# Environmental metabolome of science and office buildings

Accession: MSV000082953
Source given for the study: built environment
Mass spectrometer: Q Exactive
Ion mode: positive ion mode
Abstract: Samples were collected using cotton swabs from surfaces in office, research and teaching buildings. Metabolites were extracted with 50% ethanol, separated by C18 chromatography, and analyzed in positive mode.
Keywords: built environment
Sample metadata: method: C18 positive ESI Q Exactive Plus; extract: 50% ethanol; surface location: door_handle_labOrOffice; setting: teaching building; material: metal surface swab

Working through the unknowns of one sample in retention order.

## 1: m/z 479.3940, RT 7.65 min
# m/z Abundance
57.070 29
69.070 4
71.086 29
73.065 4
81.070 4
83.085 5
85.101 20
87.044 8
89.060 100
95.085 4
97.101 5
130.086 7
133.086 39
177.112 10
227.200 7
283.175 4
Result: [M+H]+ of C26H54O7; a weak lead is 3,6,9,12,15,18-Hexaoxadotriacontan-1-ol, CCCCCCCCCCCCCCOCCOCCOCCOCCOCCOCCO or something close to it. Likely class: Organooxygen compounds. Confidence 0.65.
Peak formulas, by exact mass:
283.175 C12H27O7+
227.200 C14H27O2+
97.101 C7H13+
95.085 C7H11+
87.044 C4H7O2+
85.101 C6H13+
83.085 C6H11+
81.070 C6H9+
73.065 C4H9O+
71.086 C5H11+
69.070 C5H9+
57.070 C4H9+
Candidates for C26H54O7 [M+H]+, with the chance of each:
65% 3,6,9,12,15,18-Hexaoxadotriacontan-1-ol, CCCCCCCCCCCCCCOCCOCCOCCOCCOCCOCCO
35% not listed

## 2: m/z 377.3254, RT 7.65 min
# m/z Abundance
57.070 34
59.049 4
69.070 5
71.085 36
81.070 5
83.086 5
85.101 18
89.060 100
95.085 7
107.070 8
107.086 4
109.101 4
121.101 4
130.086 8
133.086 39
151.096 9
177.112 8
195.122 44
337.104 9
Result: [M+H]+ of C21H44O5; a weak lead is 2-[2-[2-(2-tridecoxyethoxy)ethoxy]ethoxy]ethanol, CCCCCCCCCCCCCOCCOCCOCCOCCO or something close to it. Likely class: Organooxygen compounds. Confidence 0.57.
Peak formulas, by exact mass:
195.122 C8H19O5+
151.096 C6H15O4+
121.101 C9H13+
109.101 C8H13+
107.086 C8H11+
107.070 C4H11O3+
95.085 C7H11+
85.101 C6H13+
83.086 C6H11+
81.070 C6H9+
71.085 C5H11+
69.070 C5H9+
59.049 C3H7O+
57.070 C4H9+
Candidates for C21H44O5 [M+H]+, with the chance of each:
57% 2-[2-[2-(2-tridecoxyethoxy)ethoxy]ethoxy]ethanol, CCCCCCCCCCCCCOCCOCCOCCOCCO
43% not listed

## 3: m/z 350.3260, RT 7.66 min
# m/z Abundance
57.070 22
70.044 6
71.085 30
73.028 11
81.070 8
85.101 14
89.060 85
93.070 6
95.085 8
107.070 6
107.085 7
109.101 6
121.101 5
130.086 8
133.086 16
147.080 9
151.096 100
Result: [M+NH4]+ of C19H40O4; a weak lead is 2-[2-(2-tridecoxyethoxy)ethoxy]ethanol, CCCCCCCCCCCCCOCCOCCOCCO or something close to it. Likely class: Organooxygen compounds. Confidence 0.55.
Peak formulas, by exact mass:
151.096 C6H15O4+
121.101 C9H13+
109.101 C8H13+
107.085 C8H11+
107.070 C4H11O3+
95.085 C7H11+
93.070 C7H9+
85.101 C6H13+
81.070 C6H9+
73.028 C3H5O2+
71.085 C5H11+
57.070 C4H9+
Candidates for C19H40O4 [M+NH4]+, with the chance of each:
55% 2-[2-(2-tridecoxyethoxy)ethoxy]ethanol, CCCCCCCCCCCCCOCCOCCOCCO
7% 2-[2-[2-(11-methyldodecoxy)ethoxy]ethoxy]ethanol, CC(C)CCCCCCCCCCOCCOCCOCCO
38% not listed

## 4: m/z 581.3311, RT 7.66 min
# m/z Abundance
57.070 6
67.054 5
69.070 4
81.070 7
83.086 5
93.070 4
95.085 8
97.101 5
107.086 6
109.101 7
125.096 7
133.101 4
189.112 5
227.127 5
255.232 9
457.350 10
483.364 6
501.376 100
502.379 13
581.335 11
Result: Best ion formula, uncertain: C29H50NaO10+. This scan alone may not settle the call. Some main peaks are unassigned, so the spectrum may be mixed.

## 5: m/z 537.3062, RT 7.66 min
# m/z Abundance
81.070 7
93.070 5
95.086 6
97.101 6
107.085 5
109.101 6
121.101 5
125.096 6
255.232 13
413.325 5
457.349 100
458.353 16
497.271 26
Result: [M+Na]+ of C24H50O9S; a weak lead is CCCCCCCCCCCCCCOCCOCCOCCOCCOCCOS(=O)(=O)O or something close to it. Likely class: Organic sulfuric acids and derivatives. Another ion of the same compound would help confirm this. Confidence 0.62.
Peak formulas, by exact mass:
457.349 C24H50NaO6+ (SO3 lost)
255.232 C16H31O2+
125.096 C8H13O+
121.101 C9H13+
109.101 C8H13+
107.085 C8H11+
97.101 C7H13+
95.086 C7H11+
93.070 C7H9+
81.070 C6H9+

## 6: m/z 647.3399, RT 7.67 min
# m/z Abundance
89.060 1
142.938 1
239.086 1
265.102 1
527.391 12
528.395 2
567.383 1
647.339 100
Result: Losses from the precursor: SO3 to 567.383. By mass alone: 89.060 C4H9O2+. Formula: undetermined. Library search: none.

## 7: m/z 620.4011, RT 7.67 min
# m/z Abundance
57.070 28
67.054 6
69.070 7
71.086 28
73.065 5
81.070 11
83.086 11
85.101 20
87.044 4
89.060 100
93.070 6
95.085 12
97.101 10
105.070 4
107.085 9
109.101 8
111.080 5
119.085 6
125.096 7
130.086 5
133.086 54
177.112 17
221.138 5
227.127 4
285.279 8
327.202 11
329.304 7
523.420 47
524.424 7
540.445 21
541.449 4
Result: [M+NH4]+ of C28H58O11S; a weak lead is CCCCCCCCCCCCCCOCCOCCOCCOCCOCCOCCOCCOS(=O)(=O)O or something close to it. Likely class: Organic sulfuric acids and derivatives. Confidence 0.69.
Peak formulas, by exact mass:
523.420 C28H59O8+ (H3NO3S lost)
329.304 C20H41O3+
327.202 C21H29NS+•
285.279 C18H37O2+
227.127 C12H19O4+
221.138 C10H21O5+
177.112 C8H17O4+
133.086 C6H13O3+
125.096 C8H13O+
119.085 C9H11+
111.080 C7H11O+
109.101 C8H13+
107.085 C8H11+
105.070 C8H9+
97.101 C7H13+
95.085 C7H11+
93.070 C7H9+
89.060 C4H9O2+
87.044 C4H7O2+
85.101 C6H13+
83.086 C6H11+
81.070 C6H9+
73.065 C4H9O+
71.086 C5H11+
69.070 C5H9+
67.054 C5H7+
57.070 C4H9+
Candidates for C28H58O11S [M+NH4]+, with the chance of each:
69% CCCCCCCCCCCCCCOCCOCCOCCOCCOCCOCCOCCOS(=O)(=O)O
31% not listed

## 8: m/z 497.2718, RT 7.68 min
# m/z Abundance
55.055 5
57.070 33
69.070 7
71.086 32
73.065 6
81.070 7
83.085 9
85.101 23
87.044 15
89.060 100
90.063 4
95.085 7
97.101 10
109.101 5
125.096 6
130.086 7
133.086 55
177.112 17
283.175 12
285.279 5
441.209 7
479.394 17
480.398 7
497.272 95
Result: Likely formula C24H42O9 ([M+Na]+, ion C24H42NaO9+). This scan alone may not settle the call. Confidence 0.86.
Peak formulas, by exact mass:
497.272 precursor
441.209 C20H34NaO9+ (C4H8 lost)
285.279 C18H37O2+
283.175 C12H27O7+
177.112 C8H17O4+
133.086 C6H13O3+
125.096 C8H13O+
109.101 C8H13+
97.101 C7H13+
95.085 C7H11+
89.060 C4H9O2+
87.044 C4H7O2+
85.101 C6H13+
83.085 C6H11+
81.070 C6H9+
73.065 C4H9O+
71.086 C5H11+
69.070 C5H9+
57.070 C4H9+
55.055 C4H7+

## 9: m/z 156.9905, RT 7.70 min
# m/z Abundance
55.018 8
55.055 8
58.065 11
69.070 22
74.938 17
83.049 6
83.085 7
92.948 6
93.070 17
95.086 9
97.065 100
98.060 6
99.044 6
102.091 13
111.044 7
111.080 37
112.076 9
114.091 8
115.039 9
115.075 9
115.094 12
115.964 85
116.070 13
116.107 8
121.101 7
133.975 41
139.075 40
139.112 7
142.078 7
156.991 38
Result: Reads as inorganic or metal-containing ion. This scan alone may not settle the call. Confidence 0.78.

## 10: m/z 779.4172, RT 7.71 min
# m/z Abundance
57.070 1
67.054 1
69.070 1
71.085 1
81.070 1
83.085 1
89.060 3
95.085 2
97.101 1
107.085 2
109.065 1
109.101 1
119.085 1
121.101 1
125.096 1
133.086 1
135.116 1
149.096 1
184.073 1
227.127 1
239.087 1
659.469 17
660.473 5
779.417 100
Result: By mass alone: 133.086 C6H13O3+, 125.096 C8H13O+, 121.101 C9H13+, 119.085 C9H11+, 109.101 C8H13+, 107.085 C8H11+, 97.101 C7H13+, 95.085 C7H11+, 89.060 C4H9O2+, 81.070 C6H9+, 71.085 C5H11+, 69.070 C5H9+, 57.070 C4H9+. Possible markers: 89.060 (polyethylene glycol unit). Formula: undetermined. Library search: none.

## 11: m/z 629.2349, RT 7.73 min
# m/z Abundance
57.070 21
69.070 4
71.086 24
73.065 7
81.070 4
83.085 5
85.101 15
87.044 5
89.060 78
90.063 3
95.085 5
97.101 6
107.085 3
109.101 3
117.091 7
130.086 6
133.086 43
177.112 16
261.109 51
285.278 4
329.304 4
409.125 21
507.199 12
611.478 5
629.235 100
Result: Likely formula C34H38O10 ([M+Na]+, ion C34H38NaO10+). This scan alone may not settle the call. Confidence 0.77.
Peak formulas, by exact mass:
629.235 precursor
507.199 C27H32NaO8+
409.125 C21H22NaO7+
261.109 C13H18NaO4+
117.091 C6H13O2+
109.101 C8H13+
107.085 C8H11+
97.101 C7H13+
95.085 C7H11+
87.044 C4H7O2+
85.101 C6H13+
83.085 C6H11+
81.070 C6H9+
73.065 C4H9O+
71.086 C5H11+
69.070 C5H9+
57.070 C4H9+

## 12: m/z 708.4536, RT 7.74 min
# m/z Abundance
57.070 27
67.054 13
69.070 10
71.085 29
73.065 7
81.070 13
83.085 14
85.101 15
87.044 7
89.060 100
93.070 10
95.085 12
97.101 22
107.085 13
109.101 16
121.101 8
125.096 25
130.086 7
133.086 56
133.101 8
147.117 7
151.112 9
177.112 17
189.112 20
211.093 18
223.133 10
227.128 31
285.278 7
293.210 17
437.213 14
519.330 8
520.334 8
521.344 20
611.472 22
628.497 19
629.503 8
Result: Likely formula C32H66O13S ([M+NH4]+, ion C32H70NO13S+). This scan alone may not settle the call. Confidence 0.74.
Peak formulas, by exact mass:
611.472 C32H67O10+ (H3NO3S lost)
285.278 C18H37O2+
227.128 C12H19O4+
223.133 C13H19O3+
189.112 C9H17O4+
177.112 C8H17O4+
151.112 C10H15O+
147.117 C11H15+
133.101 C10H13+
133.086 C6H13O3+
125.096 C8H13O+
121.101 C9H13+
109.101 C8H13+
107.085 C8H11+
97.101 C7H13+
95.085 C7H11+
93.070 C7H9+
89.060 C4H9O2+
87.044 C4H7O2+
85.101 C6H13+
83.085 C6H11+
81.070 C6H9+
73.065 C4H9O+
71.085 C5H11+
69.070 C5H9+
67.054 C5H7+
57.070 C4H9+
Candidates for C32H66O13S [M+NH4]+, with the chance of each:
38% CCCCCCCCCCCCCCOCCOCCOCCOCCOCCOCCOCCOCCOCCOS(=O)(=O)O
62% not listed

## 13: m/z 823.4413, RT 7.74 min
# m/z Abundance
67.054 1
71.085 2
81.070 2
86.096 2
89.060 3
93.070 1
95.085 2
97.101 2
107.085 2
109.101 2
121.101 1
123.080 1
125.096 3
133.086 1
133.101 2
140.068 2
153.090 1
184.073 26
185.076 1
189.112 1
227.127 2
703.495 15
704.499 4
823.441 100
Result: By mass alone: 133.101 C10H13+, 133.086 C6H13O3+, 125.096 C8H13O+, 121.101 C9H13+, 109.101 C8H13+, 107.085 C8H11+, 97.101 C7H13+, 95.085 C7H11+, 89.060 C4H9O2+, 86.096 C5H12N+, 81.070 C6H9+, 71.085 C5H11+. Formula: undetermined. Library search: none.

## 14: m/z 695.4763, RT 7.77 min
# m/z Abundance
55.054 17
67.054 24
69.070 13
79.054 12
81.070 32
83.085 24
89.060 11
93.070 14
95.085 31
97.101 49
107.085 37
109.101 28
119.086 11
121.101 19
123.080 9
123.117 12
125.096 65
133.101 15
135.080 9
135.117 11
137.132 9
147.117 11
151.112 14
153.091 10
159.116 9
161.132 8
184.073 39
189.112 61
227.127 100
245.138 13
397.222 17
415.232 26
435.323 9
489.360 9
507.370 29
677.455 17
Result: By mass alone: 161.132 C12H17+, 159.116 C12H15+, 153.091 C9H13O2+, 151.112 C10H15O+, 147.117 C11H15+, 137.132 C10H17+, 135.117 C10H15+, 135.080 C9H11O+, 133.101 C10H13+, 125.096 C8H13O+, 123.117 C9H15+, 123.080 C8H11O+, 121.101 C9H13+, 119.086 C9H11+, 109.101 C8H13+, 107.085 C8H11+, 97.101 C7H13+, 95.085 C7H11+, 93.070 C7H9+, 89.060 C4H9O2+, 83.085 C6H11+, 81.070 C6H9+, 79.054 C6H7+, 69.070 C5H9+, 67.054 C5H7+, 55.054 C4H7+. Formula: undetermined. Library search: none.

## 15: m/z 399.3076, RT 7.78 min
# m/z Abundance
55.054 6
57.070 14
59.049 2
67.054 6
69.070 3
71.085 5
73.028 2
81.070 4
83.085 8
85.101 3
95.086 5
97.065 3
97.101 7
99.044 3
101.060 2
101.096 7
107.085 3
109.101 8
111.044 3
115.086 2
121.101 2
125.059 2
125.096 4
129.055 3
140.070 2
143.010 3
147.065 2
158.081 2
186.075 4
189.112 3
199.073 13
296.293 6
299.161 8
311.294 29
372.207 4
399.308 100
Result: Best ion formula, uncertain: C21H44NaO5+. Confidence 0.56.
Peak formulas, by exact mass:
399.308 precursor
311.294 C20H39O2+ (CH5NaO3 lost)
189.112 C9H17O4+
147.065 C6H11O4+
129.055 C6H9O3+
125.096 C8H13O+
125.059 C7H9O2+
121.101 C9H13+
111.044 C6H7O2+
109.101 C8H13+
107.085 C8H11+
101.096 C6H13O+
101.060 C5H9O2+
99.044 C5H7O2+
97.101 C7H13+
97.065 C6H9O+
95.086 C7H11+
85.101 C6H13+
83.085 C6H11+
81.070 C6H9+
73.028 C3H5O2+
71.085 C5H11+
69.070 C5H9+
67.054 C5H7+
59.049 C3H7O+
57.070 C4H9+
55.054 C4H7+

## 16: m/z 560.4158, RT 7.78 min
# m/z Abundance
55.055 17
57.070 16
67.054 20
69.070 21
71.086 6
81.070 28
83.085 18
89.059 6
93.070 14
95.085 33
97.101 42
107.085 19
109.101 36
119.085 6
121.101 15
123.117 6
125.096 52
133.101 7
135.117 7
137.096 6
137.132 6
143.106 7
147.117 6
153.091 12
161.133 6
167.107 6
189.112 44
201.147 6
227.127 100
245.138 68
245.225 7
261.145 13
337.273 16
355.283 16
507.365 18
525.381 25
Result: Best ion formula, uncertain: C30H58NO8+.
Peak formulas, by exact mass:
355.283 C21H39O4+
337.273 C21H37O3+
245.138 C12H21O5+
227.127 C12H19O4+
201.147 C11H21O3+
189.112 C9H17O4+
167.107 C10H15O2+
161.133 C12H17+
153.091 C9H13O2+
147.117 C11H15+
143.106 C8H15O2+
137.132 C10H17+
137.096 C9H13O+
135.117 C10H15+
133.101 C10H13+
125.096 C8H13O+
123.117 C9H15+
121.101 C9H13+
119.085 C9H11+
109.101 C8H13+
107.085 C8H11+
97.101 C7H13+
95.085 C7H11+
93.070 C7H9+
83.085 C6H11+
81.070 C6H9+
71.086 C5H11+
69.070 C5H9+
67.054 C5H7+
57.070 C4H9+
55.055 C4H7+
